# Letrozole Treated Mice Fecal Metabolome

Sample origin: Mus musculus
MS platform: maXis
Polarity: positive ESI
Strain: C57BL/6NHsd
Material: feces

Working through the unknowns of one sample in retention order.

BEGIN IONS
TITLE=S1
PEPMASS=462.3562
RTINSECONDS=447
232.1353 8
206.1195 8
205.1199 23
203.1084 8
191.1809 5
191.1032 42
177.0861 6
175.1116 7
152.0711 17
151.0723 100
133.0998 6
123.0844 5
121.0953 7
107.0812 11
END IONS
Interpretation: Ion formula C28H48NO4+; adduct and structure open. This scan alone may not settle the call. Much of the strong signal is not assigned to this ion.

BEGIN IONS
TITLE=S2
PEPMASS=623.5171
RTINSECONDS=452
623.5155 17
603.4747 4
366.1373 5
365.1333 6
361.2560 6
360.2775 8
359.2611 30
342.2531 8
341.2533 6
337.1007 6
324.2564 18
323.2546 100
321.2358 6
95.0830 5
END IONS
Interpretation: Ion formula C36H72NaO6+; adduct and structure open. This scan alone may not settle the call. Confidence 0.92.
Annotated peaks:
m/z 623.5155 C36H72NaO6+ (precursor)
m/z 361.2560 C19H37O6+
m/z 323.2546 C20H35O3+
m/z 321.2358 C18H34NaO3+

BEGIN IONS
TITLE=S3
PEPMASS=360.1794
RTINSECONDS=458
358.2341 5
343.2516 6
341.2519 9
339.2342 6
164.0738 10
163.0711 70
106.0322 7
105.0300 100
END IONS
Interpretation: Ion formula probably C20H26NO5+. Another ion of the same compound would help confirm this. Much of the strong signal is not assigned to this ion.

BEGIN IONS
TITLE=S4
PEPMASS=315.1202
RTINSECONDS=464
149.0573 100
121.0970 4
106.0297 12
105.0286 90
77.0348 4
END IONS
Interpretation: Ion formula C18H19O5+; adduct and structure open. This scan alone may not settle the call. Much of the strong signal is not assigned to this ion.

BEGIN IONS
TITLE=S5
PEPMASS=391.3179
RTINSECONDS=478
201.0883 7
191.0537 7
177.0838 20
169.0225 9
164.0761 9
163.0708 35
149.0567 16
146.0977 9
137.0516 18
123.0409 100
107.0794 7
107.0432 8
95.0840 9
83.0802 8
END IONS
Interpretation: Small ions: 107.0794 C3H11N2O2+, 95.0840 C7H11+.

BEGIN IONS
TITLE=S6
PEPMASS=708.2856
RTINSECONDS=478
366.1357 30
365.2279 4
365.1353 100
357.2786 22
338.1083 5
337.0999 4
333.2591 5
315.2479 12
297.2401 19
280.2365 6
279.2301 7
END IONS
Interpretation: Ranked ion formulas (unconfirmed): C31H50NO15S+ (94% of fragment height).

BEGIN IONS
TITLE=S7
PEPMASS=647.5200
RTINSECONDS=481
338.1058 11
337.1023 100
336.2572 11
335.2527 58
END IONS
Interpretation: Ion formula C38H72NaO6+; adduct and structure open.

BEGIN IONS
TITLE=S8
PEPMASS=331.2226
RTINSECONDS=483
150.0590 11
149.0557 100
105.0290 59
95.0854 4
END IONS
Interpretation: Ranked ion formulas (unconfirmed): C19H32NaO3+ (59% of fragment height).

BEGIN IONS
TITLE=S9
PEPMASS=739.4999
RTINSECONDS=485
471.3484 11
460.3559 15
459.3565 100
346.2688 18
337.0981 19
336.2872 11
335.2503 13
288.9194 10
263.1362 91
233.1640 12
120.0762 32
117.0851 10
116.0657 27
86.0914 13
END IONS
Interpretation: Likely formula C42H66N4O7 ([M+H]+, ion C42H67N4O7+). Likely class: Carboxylic acids and derivatives. This scan alone may not settle the call. Confidence 0.91.
Annotated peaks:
m/z 471.3484 C24H47N4O5+
m/z 460.3559 C25H50NO6+
m/z 459.3565 C33H47O+
m/z 336.2872 C21H38NO2+
m/z 335.2503 C16H35N2O5+
m/z 263.1362 C14H19N2O3+
m/z 120.0762 C3H10N3O2+

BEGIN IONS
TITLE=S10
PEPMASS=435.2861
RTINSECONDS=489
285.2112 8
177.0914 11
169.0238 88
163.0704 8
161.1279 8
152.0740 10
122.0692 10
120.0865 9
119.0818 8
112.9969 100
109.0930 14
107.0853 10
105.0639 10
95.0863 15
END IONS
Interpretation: Small ions: 122.0692 C6H8N3+, 107.0853 C8H11+, 105.0639 C3H9N2O2+.

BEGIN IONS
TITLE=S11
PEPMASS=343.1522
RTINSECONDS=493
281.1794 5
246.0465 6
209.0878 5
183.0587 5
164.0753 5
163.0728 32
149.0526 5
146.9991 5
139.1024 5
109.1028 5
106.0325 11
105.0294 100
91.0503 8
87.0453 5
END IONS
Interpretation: Ion formula C20H23O5+; adduct and structure open. Much of the strong signal is not assigned to this ion.

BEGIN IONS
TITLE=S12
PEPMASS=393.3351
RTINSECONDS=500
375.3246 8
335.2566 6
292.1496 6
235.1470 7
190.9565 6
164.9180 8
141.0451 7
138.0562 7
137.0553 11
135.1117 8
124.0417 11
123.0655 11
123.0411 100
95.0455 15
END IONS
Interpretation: Ion formula probably C25H45O3+. Much of the strong signal is not assigned to this ion.

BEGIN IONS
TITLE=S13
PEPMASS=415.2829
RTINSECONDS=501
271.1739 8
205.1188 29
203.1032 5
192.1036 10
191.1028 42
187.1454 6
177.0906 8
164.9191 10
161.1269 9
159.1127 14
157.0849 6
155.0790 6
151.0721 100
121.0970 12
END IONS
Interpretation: Ion formula probably C26H39O4+. This scan alone may not settle the call. Much of the strong signal is not assigned to this ion.

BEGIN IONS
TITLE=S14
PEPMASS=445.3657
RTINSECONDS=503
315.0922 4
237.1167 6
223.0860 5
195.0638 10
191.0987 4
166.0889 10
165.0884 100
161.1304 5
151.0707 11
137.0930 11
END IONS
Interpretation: Ion formula probably C29H49O3+. Likely class: Prenol lipids. Confidence 0.80.
Annotated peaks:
m/z 165.0884 C10H13O2+
m/z 161.1304 C12H17+

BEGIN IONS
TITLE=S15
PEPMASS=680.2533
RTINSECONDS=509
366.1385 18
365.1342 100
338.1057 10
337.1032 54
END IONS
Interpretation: Ranked ion formulas (unconfirmed): C32H42NO15+ (84% of fragment height).

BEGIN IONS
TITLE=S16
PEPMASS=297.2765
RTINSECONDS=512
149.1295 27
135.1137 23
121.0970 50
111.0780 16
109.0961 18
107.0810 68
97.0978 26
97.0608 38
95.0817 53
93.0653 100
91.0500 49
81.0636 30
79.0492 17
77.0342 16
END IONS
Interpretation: Ion formula probably C19H37O2+. This scan alone may not settle the call. Much of the strong signal is not assigned to this ion.

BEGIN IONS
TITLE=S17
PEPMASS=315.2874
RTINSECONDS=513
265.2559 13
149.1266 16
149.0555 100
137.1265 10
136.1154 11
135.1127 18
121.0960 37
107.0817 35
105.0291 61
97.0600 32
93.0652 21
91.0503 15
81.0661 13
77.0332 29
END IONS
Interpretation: Not annotated.

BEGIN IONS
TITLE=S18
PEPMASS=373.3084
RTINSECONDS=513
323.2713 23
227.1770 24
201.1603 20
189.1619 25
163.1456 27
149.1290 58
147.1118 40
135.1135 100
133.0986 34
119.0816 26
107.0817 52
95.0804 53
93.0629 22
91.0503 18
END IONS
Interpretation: Ion formula probably C25H41O2+. Much of the strong signal is not assigned to this ion.

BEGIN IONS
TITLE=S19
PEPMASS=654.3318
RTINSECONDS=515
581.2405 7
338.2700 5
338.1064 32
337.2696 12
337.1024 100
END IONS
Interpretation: Ion formula probably C33H54NO8P2+. Confidence 0.67.
Candidates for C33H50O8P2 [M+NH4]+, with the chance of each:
CC(C)(C)c1ccc(OP2(=O)OCC3(CO2)COP(=O)(Oc2ccc(C(C)(C)C)cc2C(C)(C)C)OC3)c(C(C)(C)C)c1 (44%)
none of these (56%)
Annotated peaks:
m/z 337.2696 C21H37O3+

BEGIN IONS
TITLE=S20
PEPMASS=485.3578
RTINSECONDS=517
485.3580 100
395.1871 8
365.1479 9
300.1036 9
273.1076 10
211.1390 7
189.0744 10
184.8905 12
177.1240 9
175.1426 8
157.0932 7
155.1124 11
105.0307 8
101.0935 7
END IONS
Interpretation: Ion formula probably C29H50NaO4+. Another ion of the same compound would help confirm this.

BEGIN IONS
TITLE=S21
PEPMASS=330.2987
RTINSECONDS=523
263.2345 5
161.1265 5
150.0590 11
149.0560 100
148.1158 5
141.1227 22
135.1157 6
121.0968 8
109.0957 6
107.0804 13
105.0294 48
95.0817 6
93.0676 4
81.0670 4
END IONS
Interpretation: Ion formula probably C19H40NO3+. This spectrum alone may not be enough to confirm it. Much of the strong signal is not assigned to this ion.

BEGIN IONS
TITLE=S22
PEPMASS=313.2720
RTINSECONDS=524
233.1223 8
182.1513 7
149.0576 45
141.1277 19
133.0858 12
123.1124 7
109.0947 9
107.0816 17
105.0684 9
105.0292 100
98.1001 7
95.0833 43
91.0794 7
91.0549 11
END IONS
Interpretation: Ion formula probably C19H37O3+. This spectrum alone may not be enough to confirm it. Much of the strong signal is not assigned to this ion.

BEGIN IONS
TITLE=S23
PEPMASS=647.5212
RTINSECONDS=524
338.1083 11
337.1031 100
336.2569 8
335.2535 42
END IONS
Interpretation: Ion formula C38H72NaO6+; adduct and structure open.

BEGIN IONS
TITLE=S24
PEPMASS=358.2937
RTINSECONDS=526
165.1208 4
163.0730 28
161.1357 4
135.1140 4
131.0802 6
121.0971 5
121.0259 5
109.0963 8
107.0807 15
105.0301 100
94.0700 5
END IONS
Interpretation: Ion formula probably C20H40NO4+. This spectrum alone may not be enough to confirm it. Much of the strong signal is not assigned to this ion.

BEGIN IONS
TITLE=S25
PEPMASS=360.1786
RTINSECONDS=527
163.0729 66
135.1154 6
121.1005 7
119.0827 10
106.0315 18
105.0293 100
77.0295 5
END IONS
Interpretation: Ion formula C20H26NO5+; adduct and structure open. This scan alone may not settle the call. Much of the strong signal is not assigned to this ion.

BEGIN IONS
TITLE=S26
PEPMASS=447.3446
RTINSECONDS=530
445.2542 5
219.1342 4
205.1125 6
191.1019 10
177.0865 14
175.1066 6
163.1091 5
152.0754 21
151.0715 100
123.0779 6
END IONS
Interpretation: Ion formula C28H47O4+; adduct and structure open. This scan alone may not settle the call. Much of the strong signal is not assigned to this ion.

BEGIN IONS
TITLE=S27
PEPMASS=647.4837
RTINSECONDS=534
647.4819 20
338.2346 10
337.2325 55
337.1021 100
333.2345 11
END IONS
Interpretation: Ion formula probably C37H68NaO7+. Another ion of the same compound would help confirm this.

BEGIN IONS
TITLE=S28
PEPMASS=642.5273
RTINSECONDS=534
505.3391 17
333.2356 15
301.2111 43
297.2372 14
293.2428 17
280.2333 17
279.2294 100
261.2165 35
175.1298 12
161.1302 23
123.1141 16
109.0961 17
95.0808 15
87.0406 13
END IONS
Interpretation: Ion formula probably C37H72NO7+. Confidence 0.55.
Annotated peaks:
m/z 301.2111 C20H29O2+
m/z 297.2372 C18H33O3+
m/z 293.2428 C19H33O2+
m/z 279.2294 C18H31O2+
m/z 175.1298 C9H19O3+
m/z 161.1302 C12H17+

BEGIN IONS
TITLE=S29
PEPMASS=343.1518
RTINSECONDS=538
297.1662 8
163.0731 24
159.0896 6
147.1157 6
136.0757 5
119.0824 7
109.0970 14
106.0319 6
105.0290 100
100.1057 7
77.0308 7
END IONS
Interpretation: Ion formula C20H23O5+; adduct and structure open. Much of the strong signal is not assigned to this ion.
